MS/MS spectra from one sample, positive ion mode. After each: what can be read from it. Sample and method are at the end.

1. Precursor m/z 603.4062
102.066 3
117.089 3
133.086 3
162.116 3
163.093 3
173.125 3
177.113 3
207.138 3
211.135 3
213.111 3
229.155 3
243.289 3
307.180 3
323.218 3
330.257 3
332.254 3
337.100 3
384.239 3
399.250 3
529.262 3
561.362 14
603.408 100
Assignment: Ion formula probably C32H59O10+. This scan alone may not settle the call. RT = 362 s

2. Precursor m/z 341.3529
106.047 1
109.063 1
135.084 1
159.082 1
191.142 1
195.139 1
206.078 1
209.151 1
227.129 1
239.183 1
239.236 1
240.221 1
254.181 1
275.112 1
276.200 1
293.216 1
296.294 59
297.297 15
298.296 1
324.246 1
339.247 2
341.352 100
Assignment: Ion C21H45N2O+, likely [M+H]+ of C21H44N2O; structure open. This scan alone may not settle the call. Estimated probability 0.91. RT = 363 s.
Structure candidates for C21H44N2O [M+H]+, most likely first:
  N-[3-(dimethylamino)propyl]hexadecanamide, CCCCCCCCCCCCCCCC(=O)NCCCN(C)C (40%)
  N-[2-(dimethylamino)ethyl]heptadecanamide, CCCCCCCCCCCCCCCCC(=O)NCCN(C)C (5%)
  other (55%)
Peak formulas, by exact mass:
  m/z 296.294 C19H38NO+
  m/z 341.352 C21H45N2O+ precursor

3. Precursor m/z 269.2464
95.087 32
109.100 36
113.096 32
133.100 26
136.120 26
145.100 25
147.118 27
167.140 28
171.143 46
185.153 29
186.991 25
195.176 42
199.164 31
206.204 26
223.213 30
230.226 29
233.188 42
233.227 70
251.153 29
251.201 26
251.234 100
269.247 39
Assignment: Ion formula probably C17H33O2+. This scan alone may not settle the call. RT = 363 s

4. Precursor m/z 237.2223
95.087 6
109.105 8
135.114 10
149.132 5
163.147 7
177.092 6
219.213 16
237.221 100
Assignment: Ion C16H29O+, likely [M+H]+ of C16H28O; structure open. RT = 365 s

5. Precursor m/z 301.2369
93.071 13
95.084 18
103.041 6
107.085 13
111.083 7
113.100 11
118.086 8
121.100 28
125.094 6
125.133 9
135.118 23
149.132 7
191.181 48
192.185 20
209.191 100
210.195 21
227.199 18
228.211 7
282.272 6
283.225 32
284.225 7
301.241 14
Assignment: The ion is C17H33O4+. This scan alone may not settle the call. Estimated probability 0.95. RT = 367 s.
Peak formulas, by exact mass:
  m/z 95.084 C7H11+
  m/z 107.085 C8H11+
  m/z 121.100 C9H13+
  m/z 125.133 C9H17+
  m/z 149.132 C11H17+
  m/z 209.191 C14H25O+
  m/z 227.199 C14H27O2+
  m/z 283.225 C17H31O3+

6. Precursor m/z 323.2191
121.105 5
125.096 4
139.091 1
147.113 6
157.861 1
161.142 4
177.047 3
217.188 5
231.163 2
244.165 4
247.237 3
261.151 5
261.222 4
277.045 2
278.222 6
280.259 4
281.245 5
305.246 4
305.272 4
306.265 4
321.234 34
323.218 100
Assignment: Ion formula probably C19H31O4+. This scan alone may not settle the call. RT = 367 s

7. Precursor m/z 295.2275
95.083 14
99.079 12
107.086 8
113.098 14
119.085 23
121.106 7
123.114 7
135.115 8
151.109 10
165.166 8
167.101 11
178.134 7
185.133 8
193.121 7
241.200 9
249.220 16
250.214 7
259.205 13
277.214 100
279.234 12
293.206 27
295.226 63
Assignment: Ion C18H31O3+, likely [M+H]+ of C18H30O3; structure open. Estimated probability 0.90. RT = 368 s.
Peak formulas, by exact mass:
  m/z 107.086 C8H11+
  m/z 119.085 C9H11+
  m/z 193.121 C12H17O2+
  m/z 249.220 C17H29O+
  m/z 259.205 C18H27O+
  m/z 277.214 C18H29O2+
  m/z 295.226 C18H31O3+ precursor

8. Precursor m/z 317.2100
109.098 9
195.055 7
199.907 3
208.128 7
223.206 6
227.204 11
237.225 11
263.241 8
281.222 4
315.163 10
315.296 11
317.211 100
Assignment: Ion formula probably C20H29O3+. This scan alone may not settle the call. RT = 368 s

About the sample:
Organism: Homo sapiens
MS platform: maXis
Study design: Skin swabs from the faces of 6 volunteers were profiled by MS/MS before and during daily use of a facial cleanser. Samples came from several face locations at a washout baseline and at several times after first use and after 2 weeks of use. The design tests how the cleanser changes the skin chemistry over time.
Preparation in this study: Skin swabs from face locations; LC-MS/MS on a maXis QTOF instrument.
Treatment: Colgate facial cleanser
Material: facial skin swab
Time: day 14, 0 hours after use
Study: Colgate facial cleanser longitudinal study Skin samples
Keywords: Facial cleanser, skin, temporal
